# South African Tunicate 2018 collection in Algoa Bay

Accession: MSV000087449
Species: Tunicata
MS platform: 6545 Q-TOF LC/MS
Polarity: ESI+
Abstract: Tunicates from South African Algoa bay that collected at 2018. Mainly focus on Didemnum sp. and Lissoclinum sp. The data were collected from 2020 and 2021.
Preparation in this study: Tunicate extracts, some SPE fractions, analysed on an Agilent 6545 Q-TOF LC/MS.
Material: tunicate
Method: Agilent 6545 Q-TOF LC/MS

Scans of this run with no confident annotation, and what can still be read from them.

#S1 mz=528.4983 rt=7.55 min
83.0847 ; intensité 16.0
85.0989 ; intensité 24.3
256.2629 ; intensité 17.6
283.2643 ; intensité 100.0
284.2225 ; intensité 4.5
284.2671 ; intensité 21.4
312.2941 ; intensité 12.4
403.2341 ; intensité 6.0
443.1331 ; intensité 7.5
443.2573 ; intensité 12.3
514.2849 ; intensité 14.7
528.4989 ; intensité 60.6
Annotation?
Ion formula probably C32H66NO4+.
Peak assignments: 83.0847: C6H11+; 256.2629: C16H34NO+; 283.2643: C18H35O2+; 284.2225: C16H30NO3+; 528.4989: C32H66NO4+ (precursor)
Possible structures for C32H62O4 [M+NH4]+ (probability): 4-tetradecanoyloxybutyl tetradecanoate, CCCCCCCCCCCCCC(=O)OCCCCOC(=O)CCCCCCCCCCCCC (0.17); 4-O-decan-2-yl 1-O-octadecyl butanedioate, CCCCCCCCCCCCCCCCCCOC(=O)CCC(=O)OC(C)CCCCCCCC (0.07); (2-methyl-3-tetradecanoyloxypropyl) tetradecanoate, CCCCCCCCCCCCCC(=O)OCC(C)COC(=O)CCCCCCCCCCCCC (0.06); 1-tridecanoyloxyhexyl tridecanoate, CCCCCCCCCCCCC(=O)OC(CCCCC)OC(=O)CCCCCCCCCCCC (0.04); ditridecan-5-yl hexanedioate, CCCCCCCCC(CCCC)OC(=O)CCCCC(=O)OC(CCCC)CCCCCCCC (0.04); other (0.62)

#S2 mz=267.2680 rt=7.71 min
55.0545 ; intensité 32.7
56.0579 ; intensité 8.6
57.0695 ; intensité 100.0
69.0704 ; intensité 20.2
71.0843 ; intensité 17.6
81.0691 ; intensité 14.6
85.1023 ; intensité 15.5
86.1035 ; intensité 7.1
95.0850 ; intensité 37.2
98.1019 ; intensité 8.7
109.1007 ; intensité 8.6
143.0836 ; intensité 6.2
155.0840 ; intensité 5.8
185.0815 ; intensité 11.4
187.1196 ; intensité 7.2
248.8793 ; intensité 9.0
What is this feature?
Ion formula probably C18H35O+. A better scan would help confirm this.
Peak assignments: 55.0545: C4H7+; 57.0695: C4H9+; 69.0704: C5H9+; 81.0691: C6H9+; 95.0850: C7H11+; 109.1007: C8H13+

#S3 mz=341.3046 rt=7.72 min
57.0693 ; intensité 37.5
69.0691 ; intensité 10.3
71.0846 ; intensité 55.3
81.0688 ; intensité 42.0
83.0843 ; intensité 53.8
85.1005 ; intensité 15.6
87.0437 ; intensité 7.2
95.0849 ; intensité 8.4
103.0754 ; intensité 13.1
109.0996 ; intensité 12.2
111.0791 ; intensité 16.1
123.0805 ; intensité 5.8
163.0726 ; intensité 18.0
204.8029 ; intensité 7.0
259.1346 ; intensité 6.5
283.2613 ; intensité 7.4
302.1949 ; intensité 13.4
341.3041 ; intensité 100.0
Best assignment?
Ion formula C21H41O3+; adduct and structure open.

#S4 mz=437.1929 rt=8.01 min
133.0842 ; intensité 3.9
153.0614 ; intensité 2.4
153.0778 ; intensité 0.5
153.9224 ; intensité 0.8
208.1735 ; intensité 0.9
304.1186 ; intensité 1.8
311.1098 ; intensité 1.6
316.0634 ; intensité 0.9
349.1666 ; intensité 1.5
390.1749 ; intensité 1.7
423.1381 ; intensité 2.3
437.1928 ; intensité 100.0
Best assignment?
Ion formula probably C24H30NaO6+. A better scan would help confirm this.

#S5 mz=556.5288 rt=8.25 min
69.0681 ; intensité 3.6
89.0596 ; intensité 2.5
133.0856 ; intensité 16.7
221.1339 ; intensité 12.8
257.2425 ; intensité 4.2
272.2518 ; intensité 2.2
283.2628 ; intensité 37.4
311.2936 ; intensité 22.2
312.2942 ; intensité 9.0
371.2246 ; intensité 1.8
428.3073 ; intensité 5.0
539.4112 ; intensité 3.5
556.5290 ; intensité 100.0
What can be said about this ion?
Ion formula probably C34H70NO4+.
Peak assignments: 283.2628: C18H35O2+; 311.2936: C20H39O2+; 556.5290: C34H70NO4+ (precursor)
Possible structures for C34H66O4 [M+NH4]+ (probability): 2-hexadecanoyloxyethyl hexadecanoate, CCCCCCCCCCCCCCCC(=O)OCCOC(=O)CCCCCCCCCCCCCCC (0.14); 3-tetradecanoyloxybutyl hexadecanoate, CCCCCCCCCCCCCCCC(=O)OCCC(C)OC(=O)CCCCCCCCCCCCC (0.03); other (0.83)

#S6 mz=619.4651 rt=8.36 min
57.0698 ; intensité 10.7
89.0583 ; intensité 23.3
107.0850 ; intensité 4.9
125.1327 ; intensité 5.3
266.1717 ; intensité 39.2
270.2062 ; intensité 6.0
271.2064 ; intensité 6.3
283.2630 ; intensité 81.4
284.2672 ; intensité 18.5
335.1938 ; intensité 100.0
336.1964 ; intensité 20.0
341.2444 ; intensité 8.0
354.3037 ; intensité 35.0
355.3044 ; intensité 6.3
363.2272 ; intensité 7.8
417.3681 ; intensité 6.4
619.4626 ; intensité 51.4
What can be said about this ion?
Ion C34H64N2NaO6+, likely [M+Na]+ of C34H64N2O6; structure open.
Peak assignments: 57.0698: C4H9+; 107.0850: C8H11+; 125.1327: C9H17+; 266.1717: C13H25NNaO3+; 270.2062: C15H28NO3+; 271.2064: C19H27O+; 283.2630: C18H35O2+; 335.1938: C16H28N2NaO4+; 363.2272: C18H32N2NaO4+; 619.4626: C34H64N2NaO6+ (precursor)

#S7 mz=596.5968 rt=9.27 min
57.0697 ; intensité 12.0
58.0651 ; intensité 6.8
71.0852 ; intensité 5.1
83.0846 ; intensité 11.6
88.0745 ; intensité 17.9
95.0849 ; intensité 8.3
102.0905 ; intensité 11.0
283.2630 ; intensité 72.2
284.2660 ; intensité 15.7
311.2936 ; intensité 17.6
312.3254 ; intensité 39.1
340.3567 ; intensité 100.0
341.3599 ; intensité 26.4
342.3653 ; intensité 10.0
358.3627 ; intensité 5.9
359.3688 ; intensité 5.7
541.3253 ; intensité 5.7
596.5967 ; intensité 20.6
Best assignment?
Ion formula probably C38H78NO3+.
Peak assignments: 57.0697: C4H9+; 58.0651: C3H8N+; 71.0852: C5H11+; 83.0846: C6H11+; 95.0849: C7H11+; 102.0905: C5H12NO+; 283.2630: C18H35O2+; 311.2936: C20H39O2+; 312.3254: C20H42NO+; 340.3567: C22H46NO+; 596.5967: C38H78NO3+ (precursor)

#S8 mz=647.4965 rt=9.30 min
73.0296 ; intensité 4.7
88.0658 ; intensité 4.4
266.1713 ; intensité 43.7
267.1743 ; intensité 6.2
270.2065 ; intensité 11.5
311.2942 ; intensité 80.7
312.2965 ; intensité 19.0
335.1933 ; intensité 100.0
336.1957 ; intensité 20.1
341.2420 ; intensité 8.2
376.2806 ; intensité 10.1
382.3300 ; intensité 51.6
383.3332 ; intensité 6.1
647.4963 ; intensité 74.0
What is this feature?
Ion C36H68N2NaO6+, likely [M+Na]+ of C36H68N2O6; structure open.
Peak assignments: 266.1713: C13H25NNaO3+; 270.2065: C15H28NO3+; 311.2942: C20H39O2+; 335.1933: C16H28N2NaO4+; 376.2806: C21H39NNaO3+; 647.4963: C36H68N2NaO6+ (precursor)

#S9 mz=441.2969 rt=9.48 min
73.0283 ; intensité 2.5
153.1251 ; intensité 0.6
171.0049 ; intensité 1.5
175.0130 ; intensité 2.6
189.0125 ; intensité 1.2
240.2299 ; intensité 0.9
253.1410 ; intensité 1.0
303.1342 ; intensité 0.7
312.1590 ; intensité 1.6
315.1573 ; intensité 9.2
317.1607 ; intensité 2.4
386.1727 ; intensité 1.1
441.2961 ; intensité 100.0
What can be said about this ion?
Ion C26H42NaO4+, likely [M+Na]+ of C26H42O4; structure open. Likely class: Benzene and substituted derivatives.
Peak assignments: 73.0283: C3H5O2+; 153.1251: C8H18NaO+; 253.1410: C12H22NaO4+; 315.1573: C17H24NaO4+; 441.2961: C26H42NaO4+ (precursor)
Possible structures for C26H42O4 [M+Na]+ (probability): Diisononyl phthalate, CC(C)CCCCCCOC(=O)c1ccccc1C(=O)OCCCCCCC(C)C (0.30); CCCCCCCCCOC(=O)c1ccccc1C(=O)OCC(C)CCC(C)CC (0.06); Bis(3,5,5-trimethylhexyl) phthalate, CC(CCOC(=O)c1ccccc1C(=O)OCCC(C)CC(C)(C)C)CC(C)(C)C (0.05); other (0.59)

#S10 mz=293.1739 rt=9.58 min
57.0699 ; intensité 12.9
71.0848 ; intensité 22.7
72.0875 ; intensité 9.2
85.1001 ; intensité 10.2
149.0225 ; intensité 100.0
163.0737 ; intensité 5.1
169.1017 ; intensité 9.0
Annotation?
[M+H]+ of C17H24O4; a weak lead is 2-nonoxycarbonylbenzoic acid, CCCCCCCCCOC(=O)c1ccccc1C(=O)O or something close to it.
Peak assignments: 57.0699: C4H9+; 71.0848: C5H11+; 149.0225: C8H5O3+
Possible structures for C17H24O4 [M+H]+ (probability): monoisononyl phthalate, CC(C)CCCCCCOC(=O)c1ccccc1C(=O)O (0.18); 2-nonoxycarbonylbenzoic acid, CCCCCCCCCOC(=O)c1ccccc1C(=O)O (0.17); other (0.65)

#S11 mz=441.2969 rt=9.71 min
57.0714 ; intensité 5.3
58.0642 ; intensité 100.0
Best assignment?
Ion formula probably C26H42NaO4+. A better scan would help confirm this. Some main peaks are unassigned, so the spectrum may be mixed.

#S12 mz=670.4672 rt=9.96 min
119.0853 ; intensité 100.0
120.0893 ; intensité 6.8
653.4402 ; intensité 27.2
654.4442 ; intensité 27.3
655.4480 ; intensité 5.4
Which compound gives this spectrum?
Ion formula probably C40H64NO7+.
Peak assignments: 119.0853: C9H11+; 653.4402: C40H61O7+ loss of NH3

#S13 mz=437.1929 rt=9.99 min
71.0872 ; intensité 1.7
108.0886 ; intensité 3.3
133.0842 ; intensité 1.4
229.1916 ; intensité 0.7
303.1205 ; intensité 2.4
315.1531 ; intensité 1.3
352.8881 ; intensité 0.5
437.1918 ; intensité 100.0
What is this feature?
Ion formula C24H30NaO6+; adduct and structure open. A better scan would help confirm this.

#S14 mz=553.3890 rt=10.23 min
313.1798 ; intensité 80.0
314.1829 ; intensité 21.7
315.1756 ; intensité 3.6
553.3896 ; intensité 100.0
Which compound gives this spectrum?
Ion C30H58NaO5S+, likely [M+Na]+ of C30H58O5S; structure open.
Peak assignments: 313.1798: C15H30NaO3S+; 553.3896: C30H58NaO5S+ (precursor)
Possible structures for C30H58O5S [M+Na]+ (probability): Didodecyl 3,3'-sulphinylbispropionate, CCCCCCCCCCCCOC(=O)CC[S+]([O-])CCC(=O)OCCCCCCCCCCCC (0.21); other (0.79)

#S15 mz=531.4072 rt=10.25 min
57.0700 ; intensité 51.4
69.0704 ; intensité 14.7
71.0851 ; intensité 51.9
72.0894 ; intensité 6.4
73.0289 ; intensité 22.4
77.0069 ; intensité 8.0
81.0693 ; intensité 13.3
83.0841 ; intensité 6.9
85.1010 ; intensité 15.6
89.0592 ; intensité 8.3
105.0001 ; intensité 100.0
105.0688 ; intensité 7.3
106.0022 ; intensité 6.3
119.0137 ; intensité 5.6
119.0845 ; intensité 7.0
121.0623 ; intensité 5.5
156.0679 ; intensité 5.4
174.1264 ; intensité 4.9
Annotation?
[M+H]+ of C30H58O5S; probably CCCCCCCCCCCCOC(=O)CCSCCC(=O)OCCCCCCC(O)CCCCC or a near isomer. Likely class: Carboxylic acids and derivatives.
Peak assignments: 57.0700: C4H9+; 69.0704: C5H9+; 71.0851: C5H11+; 73.0289: C3H5O2+; 81.0693: C6H9+; 85.1010: C6H13+; 105.0001: C3H5O2S+; 119.0845: C9H11+
Possible structures for C30H58O5S [M+H]+ (probability): Didodecyl 3,3'-sulphinylbispropionate, CCCCCCCCCCCCOC(=O)CC[S+]([O-])CCC(=O)OCCCCCCCCCCCC (0.30); CCCCCCCCCCCCOC(=O)CCSCCC(=O)OCCCCCCC(O)CCCCC (0.05); CCCCCCCCCCCCOC(=O)CCSCC(O)C(=O)OCCCCCCCCCCCC (0.04); CC(C)CCCCCCCCCOC(=O)CC[S+]([O-])CCC(=O)OCCCCCCCCCC(C)C (in silico) (0.03); CCCCCCCCCCCCOC(=O)CCSCCC(=O)OCCCCCCCCCCCCO (in silico) (0.03); other (0.55)

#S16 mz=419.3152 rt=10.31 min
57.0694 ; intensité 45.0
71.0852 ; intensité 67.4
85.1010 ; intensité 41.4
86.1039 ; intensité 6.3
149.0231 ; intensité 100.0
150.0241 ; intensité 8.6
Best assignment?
Candidate ion formulas, none certain: C26H43O4+ 0.88. If right, neutral C26H42O4, [M+H]+. If C26H43O4+: fragments: 149.0231 C8H5O3+, 85.1010 C6H13+, 71.0852 C5H11+, 57.0694 C4H9+. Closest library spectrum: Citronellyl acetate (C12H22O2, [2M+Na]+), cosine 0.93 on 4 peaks; too weak to name it. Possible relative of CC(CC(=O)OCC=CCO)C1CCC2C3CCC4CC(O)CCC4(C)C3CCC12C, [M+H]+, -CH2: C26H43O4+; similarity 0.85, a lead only.

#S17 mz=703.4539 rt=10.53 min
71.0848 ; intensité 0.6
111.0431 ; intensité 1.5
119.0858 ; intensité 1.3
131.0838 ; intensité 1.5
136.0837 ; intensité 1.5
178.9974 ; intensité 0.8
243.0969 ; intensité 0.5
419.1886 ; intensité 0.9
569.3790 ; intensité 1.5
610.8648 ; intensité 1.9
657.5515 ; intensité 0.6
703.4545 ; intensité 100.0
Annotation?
Ion C42H64NaO7+, likely [M+Na]+ of C42H64O7; structure open. A better scan would help confirm this.
Peak assignments: 71.0848: C5H11+; 111.0431: C6H7O2+; 119.0858: C9H11+; 569.3790: C33H54NaO6+; 703.4545: C42H64NaO7+ (precursor)
Possible structures for C42H64O7 [M+Na]+ (probability): CCCCCCCCCCCCCCCCCC(=O)OCC(O)C1OC(c2ccc(C)c(C)c2)OC2COC(c3ccc(C)c(C)c3)OC21 (0.35); other (0.65)

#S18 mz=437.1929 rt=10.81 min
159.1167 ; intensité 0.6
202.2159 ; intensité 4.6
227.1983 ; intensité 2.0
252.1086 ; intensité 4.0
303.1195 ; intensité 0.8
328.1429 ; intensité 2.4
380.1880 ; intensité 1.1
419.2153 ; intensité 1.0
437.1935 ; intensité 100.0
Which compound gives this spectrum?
Ion formula probably C24H30NaO6+. A better scan would help confirm this.

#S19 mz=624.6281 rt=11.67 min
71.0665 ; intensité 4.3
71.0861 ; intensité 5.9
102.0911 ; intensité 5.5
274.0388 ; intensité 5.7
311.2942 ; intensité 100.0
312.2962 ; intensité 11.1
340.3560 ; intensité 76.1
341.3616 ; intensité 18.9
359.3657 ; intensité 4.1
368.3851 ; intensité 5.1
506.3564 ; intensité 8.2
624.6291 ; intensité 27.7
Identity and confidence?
[M+H]+ of C40H81NO3; a weak lead is 2-[2-hydroxyethyl(octadecyl)amino]ethyl octadecanoate, CCCCCCCCCCCCCCCCCCN(CCO)CCOC(=O)CCCCCCCCCCCCCCCCC or something close to it. Likely class: Fatty Acyls.
Peak assignments: 71.0861: C5H11+; 102.0911: C5H12NO+; 311.2942: C20H39O2+; 340.3560: C22H46NO+; 624.6291: C40H82NO3+ (precursor)
Possible structures for C40H81NO3 [M+H]+ (probability): 2-[2-hydroxyethyl(octadecyl)amino]ethyl octadecanoate, CCCCCCCCCCCCCCCCCCN(CCO)CCOC(=O)CCCCCCCCCCCCCCCCC (0.69); other (0.31)

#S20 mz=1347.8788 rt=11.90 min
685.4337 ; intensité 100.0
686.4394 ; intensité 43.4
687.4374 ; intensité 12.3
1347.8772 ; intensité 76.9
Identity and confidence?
Ion formula probably C84H126NaO8P2+. Another ion of the same compound would help confirm this. Some main peaks are unassigned, so the spectrum may be mixed.

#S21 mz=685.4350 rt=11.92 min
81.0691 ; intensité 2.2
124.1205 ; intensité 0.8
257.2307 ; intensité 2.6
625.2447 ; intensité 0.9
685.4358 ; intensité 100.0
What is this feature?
Ion formula C42H63NaO4P+; adduct and structure open. Another ion of the same compound would help confirm this.

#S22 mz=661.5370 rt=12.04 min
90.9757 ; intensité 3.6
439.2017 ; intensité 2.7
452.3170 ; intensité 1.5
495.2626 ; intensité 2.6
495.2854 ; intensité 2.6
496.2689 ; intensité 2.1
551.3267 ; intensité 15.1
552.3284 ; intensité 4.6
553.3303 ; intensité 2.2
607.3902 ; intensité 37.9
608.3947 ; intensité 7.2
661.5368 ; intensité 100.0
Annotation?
Ion formula probably C39H74NaO6+. A better scan would help confirm this.

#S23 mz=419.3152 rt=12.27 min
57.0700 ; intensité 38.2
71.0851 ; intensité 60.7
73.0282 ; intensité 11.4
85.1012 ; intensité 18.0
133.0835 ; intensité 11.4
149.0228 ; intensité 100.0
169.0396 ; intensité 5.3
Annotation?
Candidate ion formulas, none certain: C26H43O4+ 0.87. If right, neutral C26H42O4, [M+H]+. If C26H43O4+: peaks explained: 149.0228 C8H5O3+, 85.1012 C6H13+, 73.0282 C3H5O2+, 71.0851 C5H11+, 57.0700 C4H9+. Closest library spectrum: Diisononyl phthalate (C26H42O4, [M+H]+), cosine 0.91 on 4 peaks; too weak to name it.

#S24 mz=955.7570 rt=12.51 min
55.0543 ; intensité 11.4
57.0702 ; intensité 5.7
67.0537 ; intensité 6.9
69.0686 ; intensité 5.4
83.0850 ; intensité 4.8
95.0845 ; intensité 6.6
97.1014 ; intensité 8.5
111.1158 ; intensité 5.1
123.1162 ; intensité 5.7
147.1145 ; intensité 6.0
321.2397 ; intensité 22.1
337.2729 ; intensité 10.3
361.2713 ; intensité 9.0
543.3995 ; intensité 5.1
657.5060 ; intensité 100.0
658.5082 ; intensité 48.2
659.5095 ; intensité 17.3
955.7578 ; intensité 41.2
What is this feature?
Ion formula probably C57H104NaO9+.
Peak assignments: 55.0543: C4H7+; 57.0702: C4H9+; 67.0537: C5H7+; 83.0850: C6H11+; 95.0845: C7H11+; 97.1014: C7H13+; 111.1158: C8H15+; 123.1162: C9H15+; 321.2397: C18H34NaO3+; 361.2713: C21H38NaO3+; 543.3995: C32H56NaO5+; 955.7578: C57H104NaO9+ (precursor)

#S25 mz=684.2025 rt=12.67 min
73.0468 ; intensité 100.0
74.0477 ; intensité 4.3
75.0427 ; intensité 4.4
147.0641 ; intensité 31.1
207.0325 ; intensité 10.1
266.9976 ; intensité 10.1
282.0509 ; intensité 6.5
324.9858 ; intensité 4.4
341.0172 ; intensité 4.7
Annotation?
Reads as siloxane background ion.
